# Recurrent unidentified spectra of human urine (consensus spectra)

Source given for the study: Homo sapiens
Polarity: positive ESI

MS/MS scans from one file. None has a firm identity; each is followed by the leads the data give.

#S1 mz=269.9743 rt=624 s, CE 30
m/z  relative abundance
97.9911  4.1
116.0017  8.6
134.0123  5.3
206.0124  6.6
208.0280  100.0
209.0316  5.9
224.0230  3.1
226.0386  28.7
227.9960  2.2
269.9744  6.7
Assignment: Reads as metal adduct ion. Estimated probability 0.67.

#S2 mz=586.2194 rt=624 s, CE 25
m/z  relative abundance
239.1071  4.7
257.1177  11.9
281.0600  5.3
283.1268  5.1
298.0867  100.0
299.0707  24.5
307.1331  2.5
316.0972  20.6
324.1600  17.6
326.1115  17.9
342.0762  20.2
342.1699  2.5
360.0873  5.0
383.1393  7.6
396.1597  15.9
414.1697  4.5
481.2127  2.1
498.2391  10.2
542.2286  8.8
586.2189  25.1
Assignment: Tentative formulas, best first: C32H32N3O8+, score 0.29. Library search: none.

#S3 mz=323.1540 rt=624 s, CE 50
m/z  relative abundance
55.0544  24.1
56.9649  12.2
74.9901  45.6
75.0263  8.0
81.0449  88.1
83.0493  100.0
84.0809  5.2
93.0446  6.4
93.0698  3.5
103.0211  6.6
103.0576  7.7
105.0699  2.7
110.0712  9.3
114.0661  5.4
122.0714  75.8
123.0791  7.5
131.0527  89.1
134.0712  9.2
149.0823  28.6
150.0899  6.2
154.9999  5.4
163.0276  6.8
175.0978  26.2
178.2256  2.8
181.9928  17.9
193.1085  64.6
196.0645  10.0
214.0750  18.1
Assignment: Low-mass fragments fit 149.0823 C7H9N4+, 134.0712 C7H8N3+, 122.0714 C6H8N3+, 114.0661 C4H8N3O+, 110.0712 C5H8N3+, 93.0446 C5H5N2+, 84.0809 C5H10N+, 83.0493 C5H7O+, 81.0449 C4H5N2+, 55.0544 C4H7+. Tentative formulas, best first: C15H23N4O2S+, score 0.36. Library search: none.

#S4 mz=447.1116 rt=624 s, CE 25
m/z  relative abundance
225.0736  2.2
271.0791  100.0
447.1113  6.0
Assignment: Ion formula probably C16H24NaO13+. A better scan would help confirm this. Estimated probability 0.83.
Fragment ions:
  271.0791 C10H16NaO7+
  447.1113 C16H24NaO13+ (precursor)

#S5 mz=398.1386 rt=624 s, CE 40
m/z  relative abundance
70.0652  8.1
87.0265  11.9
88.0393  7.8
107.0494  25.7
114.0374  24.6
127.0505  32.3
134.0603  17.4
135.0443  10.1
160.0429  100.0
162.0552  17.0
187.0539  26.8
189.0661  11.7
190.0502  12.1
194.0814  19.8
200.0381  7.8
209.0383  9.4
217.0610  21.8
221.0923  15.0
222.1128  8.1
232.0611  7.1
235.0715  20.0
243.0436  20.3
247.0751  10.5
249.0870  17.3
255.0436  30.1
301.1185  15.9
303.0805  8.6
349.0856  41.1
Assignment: Ion formula probably C17H24N3O6S+. Estimated probability 0.70.
Possible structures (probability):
  COC(=O)C(NC(=O)C(N)c1ccc(O)cc1)C1NC(C(=O)O)C(C)(C)S1 as [M+H]+ (30%)
  COC1(NC(=O)Cc2ccccc2O)C(=O)N2C(C(=O)O)C(C)(C)SC21 as [M+NH4]+ (7%)
  COC1(NC(=O)Cc2cccc(O)c2)C(=O)N2C(C(=O)O)C(C)(C)SC21 as [M+NH4]+ (3%)
  COC1(NC(=O)COc2ccccc2)C(=O)N2C(C(=O)O)C(C)(C)SC21 as [M+NH4]+ (3%)
  something else (57%)
Fragment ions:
  70.0652 C4H8N+
  87.0265 C4H7S+
  88.0393 C3H6NO2+
  107.0494 C7H7O+
  114.0374 C5H8NS+
  127.0505 C5H7N2O2+
  134.0603 C8H8NO+
  135.0443 C8H7O2+
  160.0429 C6H10NO2S+
  162.0552 C9H8NO2+
  189.0661 C10H9N2O2+
  190.0502 C10H8NO3+
  194.0814 C10H12NO3+
  200.0381 C8H10NO3S+
  217.0610 C11H9N2O3+
  221.0923 C11H13N2O3+
  222.1128 C12H16NO3+
  235.0715 C11H11N2O4+
  243.0436 C9H11N2O4S+
  247.0751 C9H15N2O4S+
  249.0870 C12H13N2O4+
  255.0436 C10H11N2O4S+
  301.1185 C16H17N2O4+ (loss of CH7NO2S)
  303.0805 C15H15N2O3S+ (loss of C2H9NO3)
  349.0856 C16H17N2O5S+ (loss of CH7NO)

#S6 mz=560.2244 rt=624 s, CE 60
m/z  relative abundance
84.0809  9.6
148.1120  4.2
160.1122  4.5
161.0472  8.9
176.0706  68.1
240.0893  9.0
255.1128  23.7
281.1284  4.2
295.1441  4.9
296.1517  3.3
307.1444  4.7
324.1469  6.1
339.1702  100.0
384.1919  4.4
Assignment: Low-mass fragments fit 84.0809 C5H10N+. Tentative formulas, best first: C27H34N3O10+, score 0.45. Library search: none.

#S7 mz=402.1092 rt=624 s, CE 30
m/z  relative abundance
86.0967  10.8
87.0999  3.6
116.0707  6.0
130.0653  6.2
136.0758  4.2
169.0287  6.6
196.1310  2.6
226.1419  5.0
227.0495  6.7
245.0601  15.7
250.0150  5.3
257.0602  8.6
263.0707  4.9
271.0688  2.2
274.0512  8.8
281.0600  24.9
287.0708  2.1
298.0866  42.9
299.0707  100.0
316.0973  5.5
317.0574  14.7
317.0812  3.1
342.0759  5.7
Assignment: Low-mass fragments fit 130.0653 C9H8N+, 116.0707 C5H10NO2+, 86.0967 C5H12N+. No formula scored well. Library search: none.

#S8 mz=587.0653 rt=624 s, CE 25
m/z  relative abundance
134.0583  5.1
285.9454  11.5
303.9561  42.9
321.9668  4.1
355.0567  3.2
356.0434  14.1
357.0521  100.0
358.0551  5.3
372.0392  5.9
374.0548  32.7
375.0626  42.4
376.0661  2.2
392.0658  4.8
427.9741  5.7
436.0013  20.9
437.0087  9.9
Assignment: Tentative formulas, best first: C16H26N2NaO16P2+, score 0.66. If right, neutral C16H26N2O16P2, [M+Na]+. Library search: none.

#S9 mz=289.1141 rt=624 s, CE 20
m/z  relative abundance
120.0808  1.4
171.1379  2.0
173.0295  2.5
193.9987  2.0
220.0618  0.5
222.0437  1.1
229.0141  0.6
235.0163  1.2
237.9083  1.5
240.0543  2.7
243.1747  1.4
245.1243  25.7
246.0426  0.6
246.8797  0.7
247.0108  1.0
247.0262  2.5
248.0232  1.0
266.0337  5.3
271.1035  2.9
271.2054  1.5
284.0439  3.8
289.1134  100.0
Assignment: Neutral losses: H2O to 271.1035, CO2 to 245.1243. Low-mass fragments fit 120.0808 C8H10N+. No formula scored well. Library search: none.

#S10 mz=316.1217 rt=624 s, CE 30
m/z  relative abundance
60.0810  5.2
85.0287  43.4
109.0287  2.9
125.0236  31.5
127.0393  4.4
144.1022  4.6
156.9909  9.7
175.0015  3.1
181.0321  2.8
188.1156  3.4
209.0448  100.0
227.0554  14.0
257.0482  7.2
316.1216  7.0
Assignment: Ion C14H22NO5S+, likely [M]+ of C14H22NO5S; structure open. Estimated probability 0.84.
Possible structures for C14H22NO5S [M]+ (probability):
  CSCc1ccc(C(=O)OC(CC(=O)O)C[N+](C)(C)C)o1 (in silico) (18%)
  something else (82%)
Fragment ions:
  60.0810 C3H10N+
  85.0287 C4H5O2+
  125.0236 C6H5O3+
  127.0393 C6H7O3+
  144.1022 C7H14NO2+
  209.0448 C10H9O5+
  257.0482 C11H13O5S+ (loss of C3H9N)
  316.1216 C14H22NO5S+ (precursor)

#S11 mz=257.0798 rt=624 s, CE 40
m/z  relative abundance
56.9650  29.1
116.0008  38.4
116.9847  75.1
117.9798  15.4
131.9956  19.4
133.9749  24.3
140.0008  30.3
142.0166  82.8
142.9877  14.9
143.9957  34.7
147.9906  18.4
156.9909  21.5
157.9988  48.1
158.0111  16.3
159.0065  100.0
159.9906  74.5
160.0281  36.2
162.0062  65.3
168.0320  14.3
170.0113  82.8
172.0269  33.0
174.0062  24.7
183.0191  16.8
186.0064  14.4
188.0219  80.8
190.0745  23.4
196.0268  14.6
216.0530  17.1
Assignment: Tentative formulas, best first: C9H14N4O3P+, score 0.14. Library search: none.

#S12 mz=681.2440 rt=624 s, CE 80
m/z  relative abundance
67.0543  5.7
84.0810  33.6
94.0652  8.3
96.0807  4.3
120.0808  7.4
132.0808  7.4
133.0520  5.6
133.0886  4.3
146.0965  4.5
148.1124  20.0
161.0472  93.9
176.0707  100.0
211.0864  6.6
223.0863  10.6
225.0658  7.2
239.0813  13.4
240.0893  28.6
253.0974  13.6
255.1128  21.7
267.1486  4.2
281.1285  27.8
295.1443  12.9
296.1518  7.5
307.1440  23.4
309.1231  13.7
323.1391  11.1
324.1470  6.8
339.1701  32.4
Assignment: Low-mass fragments fit 148.1124 C10H14N+, 132.0808 C9H10N+, 120.0808 C8H10N+, 94.0652 C6H8N+, 84.0810 C5H10N+, 67.0543 C5H7+. No formula scored well. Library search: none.

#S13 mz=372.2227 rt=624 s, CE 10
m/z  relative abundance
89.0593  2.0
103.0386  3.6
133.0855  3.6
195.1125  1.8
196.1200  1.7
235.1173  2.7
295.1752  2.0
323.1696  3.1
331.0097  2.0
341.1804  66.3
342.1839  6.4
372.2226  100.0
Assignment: Ion C15H34NO9+, likely [M+NH4]+ of C15H30O9; structure open. A better scan would help confirm this. Estimated probability 0.82.
Possible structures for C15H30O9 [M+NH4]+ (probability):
  O=C(O)CCOCCOCCOCCOCCOCCOCCO (11%)
  COC(=O)COCCOCCOCCOCCOCCOCCO (7%)
  O=COCCOCCOCCOCCOCCOCCOCCO (in silico) (4%)
  something else (78%)
Fragment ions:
  103.0386 C4H7O3+
  133.0855 C6H13O3+
  323.1696 C14H27O8+ (loss of CH7NO)
  341.1804 C14H29O9+ (loss of CH5N)
  372.2226 C15H34NO9+ (precursor)

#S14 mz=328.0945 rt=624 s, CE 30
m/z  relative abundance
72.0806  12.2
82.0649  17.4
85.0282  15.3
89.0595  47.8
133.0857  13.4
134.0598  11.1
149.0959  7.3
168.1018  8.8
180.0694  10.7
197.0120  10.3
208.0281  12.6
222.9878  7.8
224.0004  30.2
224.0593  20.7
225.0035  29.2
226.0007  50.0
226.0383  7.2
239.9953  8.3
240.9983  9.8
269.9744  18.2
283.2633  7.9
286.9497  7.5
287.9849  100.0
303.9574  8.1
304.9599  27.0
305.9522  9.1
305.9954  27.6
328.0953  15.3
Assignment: Ion formula probably C16H19KNO4+. Another ion of the same compound would help confirm this.

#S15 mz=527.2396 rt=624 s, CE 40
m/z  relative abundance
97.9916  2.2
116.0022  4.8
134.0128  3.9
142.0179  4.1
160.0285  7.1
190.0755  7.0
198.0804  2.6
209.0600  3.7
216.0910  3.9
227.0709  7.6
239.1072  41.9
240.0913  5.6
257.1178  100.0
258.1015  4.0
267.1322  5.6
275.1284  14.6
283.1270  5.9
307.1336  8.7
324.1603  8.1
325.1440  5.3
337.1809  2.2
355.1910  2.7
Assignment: Ion formula probably C28H35N2O8+. Estimated probability 0.55.
Fragment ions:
  227.0709 C14H11O3+
  239.1072 C16H15O2+
  257.1178 C16H17O3+
  275.1284 C16H19O4+
  307.1336 C20H19O3+
  324.1603 C20H22NO3+
  325.1440 C20H21O4+

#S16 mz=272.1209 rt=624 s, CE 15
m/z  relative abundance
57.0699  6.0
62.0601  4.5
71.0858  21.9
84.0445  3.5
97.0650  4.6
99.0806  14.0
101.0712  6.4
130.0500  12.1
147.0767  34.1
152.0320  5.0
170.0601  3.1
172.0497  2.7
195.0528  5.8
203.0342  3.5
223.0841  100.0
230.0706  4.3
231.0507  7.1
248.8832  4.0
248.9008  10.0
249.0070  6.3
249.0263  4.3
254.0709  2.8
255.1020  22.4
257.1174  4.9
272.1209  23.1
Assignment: Low-mass fragments fit 147.0767 C5H11N2O3+, 130.0500 C5H8NO3+, 101.0712 C4H9N2O+, 71.0858 C5H11+, 57.0699 C4H9+. No formula scored well. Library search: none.

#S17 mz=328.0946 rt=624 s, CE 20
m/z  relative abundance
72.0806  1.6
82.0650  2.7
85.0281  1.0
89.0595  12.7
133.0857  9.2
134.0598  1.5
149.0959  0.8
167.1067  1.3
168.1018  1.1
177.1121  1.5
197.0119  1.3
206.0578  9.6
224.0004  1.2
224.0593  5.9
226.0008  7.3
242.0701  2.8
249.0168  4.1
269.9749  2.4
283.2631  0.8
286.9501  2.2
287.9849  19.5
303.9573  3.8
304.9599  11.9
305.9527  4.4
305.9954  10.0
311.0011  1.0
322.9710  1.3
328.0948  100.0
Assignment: Ion formula C16H19KNO4+; adduct and structure open. Another ion of the same compound would help confirm this.

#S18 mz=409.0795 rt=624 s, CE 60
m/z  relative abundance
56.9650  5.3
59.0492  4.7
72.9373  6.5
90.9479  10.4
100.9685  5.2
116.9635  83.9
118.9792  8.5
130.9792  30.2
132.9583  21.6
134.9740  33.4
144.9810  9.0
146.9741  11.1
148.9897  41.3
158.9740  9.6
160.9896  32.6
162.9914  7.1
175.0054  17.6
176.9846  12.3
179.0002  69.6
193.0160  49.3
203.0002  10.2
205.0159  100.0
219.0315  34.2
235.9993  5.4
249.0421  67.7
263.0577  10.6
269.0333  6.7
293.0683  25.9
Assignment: Likely iron adduct ion: FeC14H25O10+. Estimated probability 0.76.

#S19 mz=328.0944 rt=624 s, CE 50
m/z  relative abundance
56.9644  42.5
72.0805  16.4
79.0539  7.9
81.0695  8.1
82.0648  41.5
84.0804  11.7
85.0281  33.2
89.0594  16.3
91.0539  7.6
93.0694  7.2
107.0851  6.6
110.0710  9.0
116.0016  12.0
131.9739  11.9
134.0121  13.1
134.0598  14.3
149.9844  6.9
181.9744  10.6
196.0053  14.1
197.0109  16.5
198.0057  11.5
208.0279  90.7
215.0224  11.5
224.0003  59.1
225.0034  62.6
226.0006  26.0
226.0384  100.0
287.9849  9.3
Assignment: Low-mass fragments fit 134.0598 C8H8NO+, 110.0710 C5H8N3+, 91.0539 C7H7+, 89.0594 C4H9O2+, 85.0281 C4H5O2+, 82.0648 C5H8N+, 79.0539 C6H7+, 72.0805 C4H10N+. No formula scored well. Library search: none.
